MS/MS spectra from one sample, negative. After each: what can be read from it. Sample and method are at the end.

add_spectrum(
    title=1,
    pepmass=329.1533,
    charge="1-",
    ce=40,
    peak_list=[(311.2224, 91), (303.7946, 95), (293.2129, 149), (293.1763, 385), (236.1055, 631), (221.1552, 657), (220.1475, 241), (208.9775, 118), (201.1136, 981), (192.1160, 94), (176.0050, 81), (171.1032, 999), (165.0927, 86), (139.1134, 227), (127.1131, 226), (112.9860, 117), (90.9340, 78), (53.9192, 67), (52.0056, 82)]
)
Likely formula C17H26O4 ([M+Cl]-, ion C17H26ClO4-). This scan alone may not settle the call. Confidence 0.80. It comes off at 7.5 min.
Assigned peaks: 127.1131 C8H15O-; 139.1134 C9H15O-; 165.0927 C10H13O2-; 171.1032 C9H15O3-; 201.1136 C10H17O4-; 221.1552 C14H21O2-; 293.1763 C17H25O4- (loss of HCl)

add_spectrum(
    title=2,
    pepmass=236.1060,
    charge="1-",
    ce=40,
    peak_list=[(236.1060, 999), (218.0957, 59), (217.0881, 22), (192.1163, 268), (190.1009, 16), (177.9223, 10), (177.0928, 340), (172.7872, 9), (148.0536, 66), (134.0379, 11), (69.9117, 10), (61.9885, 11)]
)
Precursor loses H2O to 218.0957, CO2 to 192.1163. Tentative formulas, best first: C11H14N3O3- (82% of fragment height); C9H19NO4P- (88% of fragment height). Under C11H14N3O3-: peaks explained: 218.0957 C11H12N3O2-, 192.1163 C10H14N3O-. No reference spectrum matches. It comes off at 7.5 min.

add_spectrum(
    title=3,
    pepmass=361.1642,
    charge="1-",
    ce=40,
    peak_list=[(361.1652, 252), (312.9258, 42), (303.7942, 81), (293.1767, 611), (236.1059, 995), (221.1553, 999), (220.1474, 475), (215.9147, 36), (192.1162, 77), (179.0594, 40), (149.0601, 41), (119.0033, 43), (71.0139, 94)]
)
Tentative formulas, best first: C20H25O6- (80% of fragment height). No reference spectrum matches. It comes off at 7.5 min.

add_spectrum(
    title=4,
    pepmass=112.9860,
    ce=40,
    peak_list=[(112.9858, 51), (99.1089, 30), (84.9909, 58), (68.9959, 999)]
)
[M-H]- of C2HF3O2; best candidate, uncertain: Trifluoroacetic acid, O=C(O)C(F)(F)F. Confidence 0.56. It comes off at 7.5 min.
Assigned peaks: 68.9959 CF3- (loss of CO2); 84.9909 CF3O- (loss of CO); 112.9858 precursor
Candidates for C2HF3O2 [M-H]-, with the chance of each: Trifluoroacetic acid, O=C(O)C(F)(F)F: 0.56; 2,2-difluoro-2-hydroxyacetyl fluoride, O=C(F)C(O)(F)F: 0.10; fluoro 2,2-difluoroacetate, O=C(OF)C(F)F: 0.03; other: 0.31

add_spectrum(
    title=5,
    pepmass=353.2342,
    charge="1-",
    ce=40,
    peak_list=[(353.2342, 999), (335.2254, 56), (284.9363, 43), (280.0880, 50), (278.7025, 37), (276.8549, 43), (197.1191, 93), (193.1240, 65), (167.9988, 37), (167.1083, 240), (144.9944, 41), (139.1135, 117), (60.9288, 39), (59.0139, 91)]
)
Likely formula C20H34O5 ([M-H]-, ion C20H33O5-). Class: Fatty Acyls. Confidence 0.85. It comes off at 7.5 min.
Assigned peaks: 59.0139 C2H3O2-; 139.1135 C9H15O-; 167.1083 C10H15O2-; 193.1240 C12H17O2-; 197.1191 C11H17O3-; 335.2254 C20H31O4- (loss of H2O); 353.2342 precursor

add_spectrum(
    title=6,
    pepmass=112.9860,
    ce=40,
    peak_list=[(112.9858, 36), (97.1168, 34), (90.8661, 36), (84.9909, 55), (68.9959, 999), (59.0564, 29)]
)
[M-H]- of C2HF3O2; best candidate, uncertain: Trifluoroacetic acid, O=C(O)C(F)(F)F. This scan alone may not settle the call. Confidence 0.51. It comes off at 7.6 min.
Assigned peaks: 68.9959 CF3- (loss of CO2); 84.9909 CF3O- (loss of CO); 112.9858 precursor
Candidates for C2HF3O2 [M-H]-, with the chance of each: Trifluoroacetic acid, O=C(O)C(F)(F)F: 0.51; 2,2-difluoro-2-hydroxyacetyl fluoride, O=C(F)C(O)(F)F: 0.09; fluoro 2,2-difluoroacetate, O=C(OF)C(F)F: 0.03; other: 0.37

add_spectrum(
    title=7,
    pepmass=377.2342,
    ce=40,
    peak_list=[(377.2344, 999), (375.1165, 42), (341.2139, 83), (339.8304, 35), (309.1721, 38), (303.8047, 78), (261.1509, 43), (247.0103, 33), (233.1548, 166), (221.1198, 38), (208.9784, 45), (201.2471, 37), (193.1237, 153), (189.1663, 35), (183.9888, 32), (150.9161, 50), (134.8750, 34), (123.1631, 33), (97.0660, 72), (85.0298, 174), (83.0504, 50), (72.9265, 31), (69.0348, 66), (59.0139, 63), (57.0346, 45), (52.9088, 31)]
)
Likely formula C22H34O5 ([M-H]-, ion C22H33O5-). Confidence 0.98. The spectrum may be mixed. It comes off at 7.6 min.
Assigned peaks: 57.0346 C3H5O-; 59.0139 C2H3O2-; 69.0348 C4H5O-; 83.0504 C5H7O-; 85.0298 C4H5O2-; 97.0660 C6H9O-; 189.1663 C14H21-; 193.1237 C12H17O2-; 221.1198 C13H17O3-; 233.1548 C15H21O2-; 261.1509 C16H21O3-; 309.1721 C17H25O5- (loss of C5H8); 341.2139 C22H29O3- (loss of 2 H2O); 377.2344 precursor
Candidates for C22H34O5 [M-H]-, with the chance of each: CCC(O)C1CC(O)C(CC=CCC=CCC=CCC=CCCC(=O)O)O1: 0.07; other: 0.93

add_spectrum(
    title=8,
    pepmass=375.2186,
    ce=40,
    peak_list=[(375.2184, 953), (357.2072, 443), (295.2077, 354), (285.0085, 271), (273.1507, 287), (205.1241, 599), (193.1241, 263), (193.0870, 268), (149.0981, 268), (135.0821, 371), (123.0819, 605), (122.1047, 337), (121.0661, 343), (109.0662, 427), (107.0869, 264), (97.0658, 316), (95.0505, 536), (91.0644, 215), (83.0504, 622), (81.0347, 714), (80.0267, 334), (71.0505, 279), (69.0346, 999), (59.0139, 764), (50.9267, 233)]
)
Likely formula C20H34O5 ([M+Na-2H]-, ion C20H32NaO5-). Another ion of the same compound would help confirm this. Confidence 0.78. It comes off at 7.6 min.
Assigned peaks: 59.0139 C2H3O2-; 69.0346 C4H5O-; 71.0505 C4H7O-; 81.0347 C5H5O-; 83.0504 C5H7O-; 95.0505 C6H7O-; 97.0658 C6H9O-; 107.0869 C8H11-; 109.0662 C7H9O-; 121.0661 C8H9O-; 123.0819 C8H11O-; 135.0821 C9H11O-; 149.0981 C10H13O-; 193.0870 C11H13O3-; 193.1241 C12H17O2-; 205.1241 C13H17O2-; 273.1507 C17H21O3-; 357.2072 C20H30NaO4- (loss of H2O); 375.2184 precursor

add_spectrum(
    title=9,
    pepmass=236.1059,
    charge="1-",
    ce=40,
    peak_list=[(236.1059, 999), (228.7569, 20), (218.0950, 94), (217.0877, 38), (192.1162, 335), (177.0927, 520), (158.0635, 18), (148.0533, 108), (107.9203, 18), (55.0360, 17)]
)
Precursor loses H2O to 218.0950, CO2 to 192.1162. Tentative formulas, best first: C11H14N3O3- (80% of fragment height); C9H19NO4P- (80% of fragment height). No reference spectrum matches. It comes off at 7.6 min.

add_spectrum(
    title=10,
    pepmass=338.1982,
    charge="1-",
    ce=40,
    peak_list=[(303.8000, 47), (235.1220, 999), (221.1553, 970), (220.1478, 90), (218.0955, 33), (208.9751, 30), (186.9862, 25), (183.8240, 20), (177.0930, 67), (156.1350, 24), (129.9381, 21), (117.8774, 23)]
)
Tentative formulas, best first: C18H28NO5- (71% of fragment height). If right, neutral C18H29NO5, [M-H]-. Under C18H28NO5-: assigned ions: 221.1553 C14H21O2-, 177.0930 C11H13O2-. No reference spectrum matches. It comes off at 7.6 min.

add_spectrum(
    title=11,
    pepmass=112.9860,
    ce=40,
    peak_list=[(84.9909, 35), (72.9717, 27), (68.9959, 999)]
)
Likely formula C2HF3O2 ([M-H]-, ion C2F3O2-). This scan alone may not settle the call. Confidence 0.91. It comes off at 7.6 min.
Assigned peaks: 68.9959 CF3- (loss of CO2)
Candidates for C2HF3O2 [M-H]-, with the chance of each: Trifluoroacetic acid, O=C(O)C(F)(F)F: 0.43; 2,2-difluoro-2-hydroxyacetyl fluoride, O=C(F)C(O)(F)F: 0.06; other: 0.51

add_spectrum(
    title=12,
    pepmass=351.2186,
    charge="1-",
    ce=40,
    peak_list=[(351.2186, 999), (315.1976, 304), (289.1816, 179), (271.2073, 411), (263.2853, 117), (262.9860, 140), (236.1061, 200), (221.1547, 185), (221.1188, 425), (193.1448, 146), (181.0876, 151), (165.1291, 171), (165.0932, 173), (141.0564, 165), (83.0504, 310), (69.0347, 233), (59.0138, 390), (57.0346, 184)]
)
[M-H]- of C20H32O5, probably PGI2, CCCCCC(O)C=CC1C(O)CC2OC(=CCCCC(=O)O)CC21. Class: Fatty Acyls. Confidence 0.82. It comes off at 7.7 min.
Assigned peaks: 57.0346 C3H5O-; 59.0138 C2H3O2- acetate or sugar cross-ring ion; 69.0347 C4H5O-; 83.0504 C5H7O-; 141.0564 C7H9O3-; 165.0932 C10H13O2-; 165.1291 C11H17O-; 181.0876 C10H13O3-; 193.1448 C9H21O4-; 221.1188 C13H17O3-; 221.1547 C14H21O2-; 271.2073 C19H27O- (loss of CH4O4); 289.1816 C18H25O3- (loss of C2H6O2); 315.1976 C20H27O3- (loss of 2 H2O); 351.2186 precursor
Candidates for C20H32O5 [M-H]-, with the chance of each: PGI2, CCCCCC(O)C=CC1C(O)CC2OC(=CCCCC(=O)O)CC21: 0.82; Thromboxane A2, CCCCCC(O)C=CC1OC2CC(O2)C1CC=CCCCC(=O)O: 0.03; other: 0.15

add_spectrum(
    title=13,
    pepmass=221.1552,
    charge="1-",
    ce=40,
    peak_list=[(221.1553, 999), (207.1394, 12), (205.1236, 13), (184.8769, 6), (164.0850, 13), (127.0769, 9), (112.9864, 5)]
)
Likely formula C14H22O2 ([M-H]-, ion C14H21O2-). Confidence 0.78. It comes off at 7.7 min.
Assigned peaks: 127.0769 C7H11O2- (loss of C7H10); 205.1236 C13H17O2- (loss of CH4); 207.1394 C13H19O2- (loss of CH2); 221.1553 precursor
Candidates for C14H22O2 [M-H]-, with the chance of each: 2,5-Di-tert-butylhydroquinone, CC(C)(C)c1cc(O)c(C(C)(C)C)cc1O: 0.26; 2,6-Di-tert-butylhydroquinone, CC(C)(C)c1cc(O)cc(C(C)(C)C)c1O: 0.20; 3,5-ditert-butylbenzene-1,2-diol, CC(C)(C)c1cc(O)c(O)c(C(C)(C)C)c1: 0.04; other: 0.50

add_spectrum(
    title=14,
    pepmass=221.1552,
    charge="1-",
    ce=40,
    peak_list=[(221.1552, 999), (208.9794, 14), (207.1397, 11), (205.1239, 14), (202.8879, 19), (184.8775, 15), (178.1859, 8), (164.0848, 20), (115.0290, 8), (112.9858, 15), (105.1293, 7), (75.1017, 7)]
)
Likely formula C14H22O2 ([M-H]-, ion C14H21O2-). It comes off at 7.7 min.

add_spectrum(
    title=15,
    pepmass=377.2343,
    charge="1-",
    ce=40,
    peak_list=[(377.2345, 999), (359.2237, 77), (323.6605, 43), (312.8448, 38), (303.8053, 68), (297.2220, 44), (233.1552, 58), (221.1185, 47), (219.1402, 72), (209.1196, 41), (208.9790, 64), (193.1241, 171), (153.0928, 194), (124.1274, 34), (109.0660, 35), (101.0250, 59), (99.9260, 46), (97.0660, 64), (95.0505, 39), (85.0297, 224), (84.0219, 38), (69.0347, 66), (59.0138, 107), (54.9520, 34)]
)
Likely formula C22H34O5 ([M-H]-, ion C22H33O5-). Class: Fatty Acyls. Confidence 0.99. The spectrum may be mixed. It comes off at 7.7 min.
Assigned peaks: 59.0138 C2H3O2-; 69.0347 C4H5O-; 85.0297 C4H5O2-; 95.0505 C6H7O-; 97.0660 C6H9O-; 101.0250 C4H5O3-; 109.0660 C7H9O-; 153.0928 C9H13O2-; 193.1241 C12H17O2-; 209.1196 C12H17O3-; 219.1402 C14H19O2-; 221.1185 C13H17O3-; 233.1552 C15H21O2-; 297.2220 C21H29O- (loss of CH4O4); 359.2237 C22H31O4- (loss of H2O); 377.2345 precursor

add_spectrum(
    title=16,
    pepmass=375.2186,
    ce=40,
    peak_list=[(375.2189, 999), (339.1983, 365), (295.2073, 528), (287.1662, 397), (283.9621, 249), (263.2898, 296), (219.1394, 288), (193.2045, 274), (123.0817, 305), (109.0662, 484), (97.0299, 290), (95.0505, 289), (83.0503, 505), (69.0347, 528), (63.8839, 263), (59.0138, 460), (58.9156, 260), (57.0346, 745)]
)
Likely the lipid FA 20:3;O3 (C20H34O5, [M+Na-2H]-). Another ion of the same compound would help confirm this. Confidence 0.74. It comes off at 7.7 min.
Assigned peaks: 57.0346 C3H5O-; 59.0138 C2H3O2-; 69.0347 C4H5O-; 83.0503 C5H7O-; 95.0505 C6H7O-; 97.0299 C5H5O2-; 109.0662 C7H9O-; 123.0817 C8H11O-; 219.1394 C14H19O2-; 287.1662 C18H23O3- (loss of C2H9NaO2); 295.2073 C19H28NaO- (loss of CH4O4); 375.2189 precursor

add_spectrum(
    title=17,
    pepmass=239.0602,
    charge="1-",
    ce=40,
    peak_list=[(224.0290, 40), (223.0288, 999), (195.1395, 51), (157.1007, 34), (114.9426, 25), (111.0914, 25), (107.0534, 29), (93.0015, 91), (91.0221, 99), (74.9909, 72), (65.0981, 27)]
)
Tentative formulas, best first: C8H15O6S- (65% of fragment height); C9H11N4O2S- (65% of fragment height). If right, neutral C8H16O6S, [M-H]-. Under C8H15O6S-: main product ions: 223.0288 C7H11O6S-, 93.0015 C2H5O2S-, 91.0221 C3H7OS-, 74.9909 C2H3OS-. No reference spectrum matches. It comes off at 7.7 min.

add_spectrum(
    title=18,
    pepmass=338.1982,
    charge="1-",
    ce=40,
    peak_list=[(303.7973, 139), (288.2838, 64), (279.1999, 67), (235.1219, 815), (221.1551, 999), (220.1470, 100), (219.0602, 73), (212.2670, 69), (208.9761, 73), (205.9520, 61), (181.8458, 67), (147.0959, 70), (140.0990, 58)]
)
Tentative formulas, best first: C18H28NO5- (45% of fragment height). If right, neutral C18H29NO5, [M-H]-. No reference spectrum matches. It comes off at 7.8 min.

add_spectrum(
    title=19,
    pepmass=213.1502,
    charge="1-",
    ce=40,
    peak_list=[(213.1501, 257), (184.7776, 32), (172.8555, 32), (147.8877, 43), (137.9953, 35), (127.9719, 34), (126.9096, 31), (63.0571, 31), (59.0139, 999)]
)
Best ion formula, uncertain: C12H21O3-. Confidence 0.72. It comes off at 7.8 min.
Assigned peaks: 59.0139 C2H3O2-; 213.1501 precursor

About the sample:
Organism or sample type: Homo sapiens
Acquired on: Thermo Q Exactive HF-X Orbitrap
Method: reversed phase C18, negative mode
Material: monocytes (cultured cells)
Treatment: beta-glucan plus physiologic carbon sources
This injection: sample source: Cultured cells; chromatography: Reversed phase; ACQUITY UPLC BEH C18 (100 x 2.1mm,1.7um)
Title: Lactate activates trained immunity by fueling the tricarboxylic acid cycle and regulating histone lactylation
